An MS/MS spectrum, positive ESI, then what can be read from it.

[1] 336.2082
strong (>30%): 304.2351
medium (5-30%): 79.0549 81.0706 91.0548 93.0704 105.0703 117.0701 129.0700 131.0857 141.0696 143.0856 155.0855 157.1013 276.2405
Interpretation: Low-mass fragments fit 157.1013 C12H13+, 155.0855 C12H11+, 143.0856 C11H11+, 141.0696 C11H9+, 131.0857 C10H11+, 129.0700 C10H9+, 117.0701 C9H9+, 105.0703 C8H9+, 93.0704 C7H9+, 91.0548 C7H7+. Possible markers: 91.0548 (benzyl or tropylium). It comes off at 11.1 min.

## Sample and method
Source given for the study: environmental samples
Instrument: Q Exactive
Run details: material: seawater dissolved organic matter; method: IODA acquisition, positive mode
Data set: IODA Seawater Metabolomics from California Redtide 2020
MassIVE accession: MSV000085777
